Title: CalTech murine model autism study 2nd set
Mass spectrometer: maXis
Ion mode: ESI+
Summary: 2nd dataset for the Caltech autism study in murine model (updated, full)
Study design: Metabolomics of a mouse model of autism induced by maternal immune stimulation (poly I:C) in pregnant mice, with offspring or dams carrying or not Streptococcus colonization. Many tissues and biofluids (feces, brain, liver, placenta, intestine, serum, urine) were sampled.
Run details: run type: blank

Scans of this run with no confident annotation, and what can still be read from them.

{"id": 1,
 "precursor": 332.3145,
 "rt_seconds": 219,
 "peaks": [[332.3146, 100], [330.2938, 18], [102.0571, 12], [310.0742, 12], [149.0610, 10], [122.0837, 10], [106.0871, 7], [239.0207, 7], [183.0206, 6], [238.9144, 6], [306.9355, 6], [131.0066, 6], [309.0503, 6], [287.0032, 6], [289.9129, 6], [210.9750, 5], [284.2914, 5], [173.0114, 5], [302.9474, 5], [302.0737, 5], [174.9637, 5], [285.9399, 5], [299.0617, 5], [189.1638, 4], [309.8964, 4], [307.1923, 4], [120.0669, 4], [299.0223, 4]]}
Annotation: Tentative composition C19H42NO3+. A better scan would help confirm this.

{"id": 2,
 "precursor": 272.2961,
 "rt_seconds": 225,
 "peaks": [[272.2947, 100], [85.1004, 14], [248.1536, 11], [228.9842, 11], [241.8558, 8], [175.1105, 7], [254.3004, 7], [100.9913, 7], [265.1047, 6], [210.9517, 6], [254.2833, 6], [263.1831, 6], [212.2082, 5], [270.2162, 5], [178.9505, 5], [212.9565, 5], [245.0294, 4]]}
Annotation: Tentative composition C17H38NO+. A better scan would help confirm this.

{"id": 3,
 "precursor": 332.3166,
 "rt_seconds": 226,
 "peaks": [[332.3148, 100, "C19H42NO3+ (precursor)"], [284.2936, 37, "C18H38NO+ (loss of CH4O2)"], [122.0849, 7], [149.0611, 4], [118.0898, 4], [251.9459, 3], [108.9656, 3], [294.9333, 3], [314.3080, 3, "C19H40NO2+ (loss of H2O)"], [125.0179, 3], [238.9198, 3], [238.9906, 3], [283.7914, 3], [131.0007, 2], [189.9996, 2], [236.8996, 2], [296.9977, 2], [284.9023, 2], [250.9471, 2], [220.9667, 2], [270.9758, 2], [312.8952, 2], [143.0347, 2], [226.9713, 2], [98.9826, 2], [295.0335, 2], [137.9698, 2], [230.9027, 2]]}
Annotation: Tentative composition C19H42NO3+.

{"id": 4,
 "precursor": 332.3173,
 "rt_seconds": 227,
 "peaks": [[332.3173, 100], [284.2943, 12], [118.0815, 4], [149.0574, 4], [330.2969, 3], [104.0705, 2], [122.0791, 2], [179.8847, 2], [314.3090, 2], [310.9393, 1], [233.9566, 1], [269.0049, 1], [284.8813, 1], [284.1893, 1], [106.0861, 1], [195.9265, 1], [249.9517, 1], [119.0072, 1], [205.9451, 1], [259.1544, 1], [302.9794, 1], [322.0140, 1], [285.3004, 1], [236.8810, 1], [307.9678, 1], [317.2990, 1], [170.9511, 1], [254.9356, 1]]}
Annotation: Tentative composition C19H42NO3+.

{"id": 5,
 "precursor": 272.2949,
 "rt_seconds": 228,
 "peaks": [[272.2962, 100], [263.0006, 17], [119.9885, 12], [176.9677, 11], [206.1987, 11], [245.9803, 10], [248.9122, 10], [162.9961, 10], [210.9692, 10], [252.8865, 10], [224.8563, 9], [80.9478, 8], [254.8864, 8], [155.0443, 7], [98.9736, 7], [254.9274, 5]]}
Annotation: Tentative composition C17H38NO+. A better scan would help confirm this.

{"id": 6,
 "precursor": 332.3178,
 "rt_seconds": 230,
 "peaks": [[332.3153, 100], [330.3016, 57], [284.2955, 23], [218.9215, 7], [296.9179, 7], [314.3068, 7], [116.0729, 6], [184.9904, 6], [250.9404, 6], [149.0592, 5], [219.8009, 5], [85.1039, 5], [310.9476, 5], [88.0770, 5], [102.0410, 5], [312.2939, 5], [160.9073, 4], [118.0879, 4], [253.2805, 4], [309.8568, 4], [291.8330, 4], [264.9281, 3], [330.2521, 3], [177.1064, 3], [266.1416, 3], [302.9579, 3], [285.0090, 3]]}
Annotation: Tentative composition C19H42NO3+.

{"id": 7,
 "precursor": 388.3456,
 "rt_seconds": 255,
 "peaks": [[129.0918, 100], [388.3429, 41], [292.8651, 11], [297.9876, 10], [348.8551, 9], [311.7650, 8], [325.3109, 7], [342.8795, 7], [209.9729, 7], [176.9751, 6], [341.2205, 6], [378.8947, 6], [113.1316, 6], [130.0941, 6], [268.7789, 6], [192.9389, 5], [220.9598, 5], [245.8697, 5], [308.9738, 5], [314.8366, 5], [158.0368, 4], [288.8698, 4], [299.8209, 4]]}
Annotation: Formula candidates: C22H46NO4+ (score 0.11, explains 26%).

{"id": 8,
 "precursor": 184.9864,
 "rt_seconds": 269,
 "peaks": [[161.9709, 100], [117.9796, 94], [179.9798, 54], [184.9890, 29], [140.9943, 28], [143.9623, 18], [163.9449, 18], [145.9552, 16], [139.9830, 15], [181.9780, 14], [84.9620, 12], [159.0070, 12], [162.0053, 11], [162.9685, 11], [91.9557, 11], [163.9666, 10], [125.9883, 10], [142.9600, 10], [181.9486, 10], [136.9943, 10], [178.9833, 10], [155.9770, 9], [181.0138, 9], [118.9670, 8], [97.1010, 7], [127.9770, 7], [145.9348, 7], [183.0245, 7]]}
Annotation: Reads as inorganic or metal-containing ion.

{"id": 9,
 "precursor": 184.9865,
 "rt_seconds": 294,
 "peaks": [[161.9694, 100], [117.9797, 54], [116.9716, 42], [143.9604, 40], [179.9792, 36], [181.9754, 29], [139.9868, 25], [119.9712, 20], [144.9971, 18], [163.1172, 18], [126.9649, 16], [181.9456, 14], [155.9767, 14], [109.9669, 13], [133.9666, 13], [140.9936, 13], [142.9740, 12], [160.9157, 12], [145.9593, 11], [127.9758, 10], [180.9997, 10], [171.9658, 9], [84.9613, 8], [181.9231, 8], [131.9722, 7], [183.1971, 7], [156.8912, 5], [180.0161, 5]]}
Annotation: Reads as inorganic or metal-containing ion.

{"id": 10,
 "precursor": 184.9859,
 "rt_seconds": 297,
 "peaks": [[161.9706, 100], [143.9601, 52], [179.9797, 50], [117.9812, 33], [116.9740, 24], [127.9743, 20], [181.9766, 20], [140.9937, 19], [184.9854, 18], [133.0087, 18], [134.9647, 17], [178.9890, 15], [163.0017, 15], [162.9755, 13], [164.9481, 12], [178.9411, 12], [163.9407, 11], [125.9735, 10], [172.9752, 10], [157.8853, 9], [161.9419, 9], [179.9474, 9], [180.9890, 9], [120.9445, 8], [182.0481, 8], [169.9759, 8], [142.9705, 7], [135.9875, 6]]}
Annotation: Reads as inorganic or metal-containing ion.

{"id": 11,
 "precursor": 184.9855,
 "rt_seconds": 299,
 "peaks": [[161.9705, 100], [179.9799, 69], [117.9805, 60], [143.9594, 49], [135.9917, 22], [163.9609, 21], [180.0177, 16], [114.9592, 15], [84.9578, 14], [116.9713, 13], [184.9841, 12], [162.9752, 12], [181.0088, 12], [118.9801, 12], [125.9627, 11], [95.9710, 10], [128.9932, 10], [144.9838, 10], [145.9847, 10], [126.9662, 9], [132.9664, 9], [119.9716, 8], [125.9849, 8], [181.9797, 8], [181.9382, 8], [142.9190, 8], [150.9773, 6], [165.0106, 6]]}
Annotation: Reads as inorganic or metal-containing ion.

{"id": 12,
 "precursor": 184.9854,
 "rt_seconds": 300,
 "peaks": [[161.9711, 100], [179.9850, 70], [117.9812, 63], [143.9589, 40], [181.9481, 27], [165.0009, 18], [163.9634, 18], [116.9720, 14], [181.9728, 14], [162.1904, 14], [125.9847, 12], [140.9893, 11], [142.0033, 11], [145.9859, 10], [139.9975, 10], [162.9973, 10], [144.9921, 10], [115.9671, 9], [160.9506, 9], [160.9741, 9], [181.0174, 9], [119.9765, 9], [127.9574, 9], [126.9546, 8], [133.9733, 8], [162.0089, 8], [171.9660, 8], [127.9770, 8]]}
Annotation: Reads as inorganic or metal-containing ion.

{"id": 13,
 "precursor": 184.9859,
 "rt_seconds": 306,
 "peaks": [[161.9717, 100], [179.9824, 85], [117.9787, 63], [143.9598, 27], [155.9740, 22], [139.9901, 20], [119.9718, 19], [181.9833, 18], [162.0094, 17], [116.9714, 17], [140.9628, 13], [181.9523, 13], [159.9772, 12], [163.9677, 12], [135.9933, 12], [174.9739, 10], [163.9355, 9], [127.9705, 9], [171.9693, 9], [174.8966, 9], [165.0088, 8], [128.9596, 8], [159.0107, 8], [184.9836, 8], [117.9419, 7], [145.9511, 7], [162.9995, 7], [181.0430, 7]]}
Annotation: Reads as inorganic or metal-containing ion.

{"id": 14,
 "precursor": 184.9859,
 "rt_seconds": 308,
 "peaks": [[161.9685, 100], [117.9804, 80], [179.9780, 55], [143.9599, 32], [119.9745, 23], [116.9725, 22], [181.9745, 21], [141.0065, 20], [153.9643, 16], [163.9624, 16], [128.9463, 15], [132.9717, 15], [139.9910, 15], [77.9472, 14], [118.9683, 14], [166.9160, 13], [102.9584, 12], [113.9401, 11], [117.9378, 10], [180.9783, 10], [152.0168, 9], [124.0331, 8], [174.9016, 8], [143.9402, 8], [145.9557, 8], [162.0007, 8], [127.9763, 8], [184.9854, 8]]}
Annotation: Reads as inorganic or metal-containing ion.

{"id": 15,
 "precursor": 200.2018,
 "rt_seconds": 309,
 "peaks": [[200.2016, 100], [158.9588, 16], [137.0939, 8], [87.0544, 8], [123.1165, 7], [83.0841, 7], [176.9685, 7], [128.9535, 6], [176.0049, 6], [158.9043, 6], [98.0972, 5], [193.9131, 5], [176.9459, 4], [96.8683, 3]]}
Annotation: Tentative composition C12H26NO+. A better scan would help confirm this.

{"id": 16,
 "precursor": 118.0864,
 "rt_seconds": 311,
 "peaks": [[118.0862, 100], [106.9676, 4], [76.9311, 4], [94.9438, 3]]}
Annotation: Ion formula C5H12NO2+; adduct and structure open.

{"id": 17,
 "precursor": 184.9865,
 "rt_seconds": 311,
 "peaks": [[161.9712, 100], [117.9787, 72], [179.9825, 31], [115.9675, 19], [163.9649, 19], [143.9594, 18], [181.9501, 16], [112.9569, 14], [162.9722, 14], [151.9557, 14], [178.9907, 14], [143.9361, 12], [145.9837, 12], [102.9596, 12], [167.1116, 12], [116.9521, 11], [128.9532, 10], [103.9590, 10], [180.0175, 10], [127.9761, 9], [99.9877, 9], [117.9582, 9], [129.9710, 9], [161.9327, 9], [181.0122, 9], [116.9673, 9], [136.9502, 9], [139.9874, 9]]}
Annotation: Reads as inorganic or metal-containing ion. A better scan would help confirm this.

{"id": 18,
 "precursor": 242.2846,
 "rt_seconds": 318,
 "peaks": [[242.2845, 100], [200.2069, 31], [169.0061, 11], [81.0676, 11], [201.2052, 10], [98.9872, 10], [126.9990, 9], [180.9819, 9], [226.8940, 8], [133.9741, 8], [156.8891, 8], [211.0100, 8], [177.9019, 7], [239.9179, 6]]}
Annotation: Tentative composition C16H36N+.

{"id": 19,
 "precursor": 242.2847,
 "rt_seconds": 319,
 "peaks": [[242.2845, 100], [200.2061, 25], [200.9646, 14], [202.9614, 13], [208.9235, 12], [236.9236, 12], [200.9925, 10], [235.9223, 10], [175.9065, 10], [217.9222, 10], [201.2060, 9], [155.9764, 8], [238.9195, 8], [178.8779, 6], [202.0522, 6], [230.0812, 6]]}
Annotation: Tentative composition C16H36N+.
